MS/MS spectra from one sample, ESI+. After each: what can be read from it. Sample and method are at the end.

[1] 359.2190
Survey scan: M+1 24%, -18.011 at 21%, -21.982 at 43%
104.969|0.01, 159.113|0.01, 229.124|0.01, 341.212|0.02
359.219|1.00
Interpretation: Best ion formula, uncertain: C20H32NaO4+. This scan alone may not settle the call. Elutes at 769 s. Energy setting: 32.

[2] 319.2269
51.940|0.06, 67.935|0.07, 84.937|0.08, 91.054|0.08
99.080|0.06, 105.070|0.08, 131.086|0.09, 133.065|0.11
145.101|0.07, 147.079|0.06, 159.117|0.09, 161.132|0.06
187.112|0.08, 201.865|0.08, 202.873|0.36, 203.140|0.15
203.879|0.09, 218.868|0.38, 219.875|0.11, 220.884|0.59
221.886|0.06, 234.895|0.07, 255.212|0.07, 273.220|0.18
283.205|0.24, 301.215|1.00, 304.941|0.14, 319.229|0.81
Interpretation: Losses from the precursor: H2O to 301.215. Fragments with one fitting formula: 159.117 C12H15+, 105.070 C8H9+, 91.054 C7H7+. The spectrum may be mixed. Elutes at 768 s. Energy setting: 32.

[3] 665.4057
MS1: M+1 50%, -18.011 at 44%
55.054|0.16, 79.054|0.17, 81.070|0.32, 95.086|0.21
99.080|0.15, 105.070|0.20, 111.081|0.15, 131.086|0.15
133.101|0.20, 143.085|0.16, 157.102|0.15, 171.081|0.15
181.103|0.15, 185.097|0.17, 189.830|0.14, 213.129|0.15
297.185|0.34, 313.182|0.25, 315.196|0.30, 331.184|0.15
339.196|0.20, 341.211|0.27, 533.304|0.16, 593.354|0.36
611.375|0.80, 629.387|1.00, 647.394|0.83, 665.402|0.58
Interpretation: Losses from the precursor: H2O to 647.394, 3 H2O to 611.375. Best ion formula, uncertain: C40H57O8+. Elutes at 768 s. Energy setting: 32.

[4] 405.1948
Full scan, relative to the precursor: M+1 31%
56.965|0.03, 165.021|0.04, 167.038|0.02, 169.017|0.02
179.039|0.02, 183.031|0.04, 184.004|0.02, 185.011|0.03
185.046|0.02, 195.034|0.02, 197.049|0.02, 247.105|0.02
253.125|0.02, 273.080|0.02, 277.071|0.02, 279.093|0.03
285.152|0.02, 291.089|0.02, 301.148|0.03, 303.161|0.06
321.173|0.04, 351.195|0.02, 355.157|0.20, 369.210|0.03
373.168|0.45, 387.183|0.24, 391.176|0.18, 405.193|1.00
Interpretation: Losses from the precursor: H2O to 387.183, CH4O to 373.168. Ranked ion formulas (unconfirmed): C20H26FN4O4+ (72% of fragment height). Elutes at 768 s. Energy setting: 32.

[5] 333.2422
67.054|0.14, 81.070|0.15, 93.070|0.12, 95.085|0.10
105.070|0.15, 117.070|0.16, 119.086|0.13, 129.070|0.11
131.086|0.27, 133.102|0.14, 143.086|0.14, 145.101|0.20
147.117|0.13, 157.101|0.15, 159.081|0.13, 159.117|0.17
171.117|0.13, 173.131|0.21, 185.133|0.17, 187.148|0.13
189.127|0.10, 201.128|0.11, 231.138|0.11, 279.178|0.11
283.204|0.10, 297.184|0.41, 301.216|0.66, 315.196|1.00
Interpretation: Losses from the precursor: CH4O to 301.216. Fragments with one fitting formula: 159.117 C12H15+, 145.101 C11H13+, 117.070 C9H9+. The spectrum may be mixed. Elutes at 768 s. Energy setting: 32.

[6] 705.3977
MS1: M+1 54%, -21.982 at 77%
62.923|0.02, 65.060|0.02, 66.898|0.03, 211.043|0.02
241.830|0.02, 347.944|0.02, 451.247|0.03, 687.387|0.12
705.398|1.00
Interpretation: Losses from the precursor: H2O to 687.387. Elutes at 768 s. Energy setting: 32.

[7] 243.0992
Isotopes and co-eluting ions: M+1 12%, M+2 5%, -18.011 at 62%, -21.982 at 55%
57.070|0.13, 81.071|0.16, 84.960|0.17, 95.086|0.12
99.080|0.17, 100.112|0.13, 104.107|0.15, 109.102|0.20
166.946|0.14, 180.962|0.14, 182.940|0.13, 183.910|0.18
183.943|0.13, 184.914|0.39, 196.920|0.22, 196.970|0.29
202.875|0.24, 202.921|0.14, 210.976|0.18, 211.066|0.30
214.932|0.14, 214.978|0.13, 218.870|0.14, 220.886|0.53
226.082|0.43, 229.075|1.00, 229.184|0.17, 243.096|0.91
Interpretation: Fragments with one fitting formula: 104.107 C5H14NO+, 100.112 C6H14N+, 57.070 C4H9+. Often a marker: 104.107 (choline); isomers are possible. Elutes at 768 s. Energy setting: 32.

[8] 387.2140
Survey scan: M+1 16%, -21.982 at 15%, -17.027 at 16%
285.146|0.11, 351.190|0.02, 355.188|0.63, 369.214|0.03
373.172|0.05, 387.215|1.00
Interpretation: Losses from the precursor: CH4O to 355.188. Composition C21H32NaO5+; not identified further. This scan alone may not settle the call. Elutes at 768 s. Energy setting: 32.

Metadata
Sample origin: Homo sapiens
Instrument: Thermo Q Exactive HF-X Orbitrap
Study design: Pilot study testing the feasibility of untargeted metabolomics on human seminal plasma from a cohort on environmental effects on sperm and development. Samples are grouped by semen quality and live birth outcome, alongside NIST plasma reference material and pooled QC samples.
This injection: clinical group: low semen quality; birth outcome: Not-live birth; material: seminal plasma; chromatography: Reversed phase; Acquity UPLC HSS T3 C18 (100 x 2.1mm, 1.8um)
Title: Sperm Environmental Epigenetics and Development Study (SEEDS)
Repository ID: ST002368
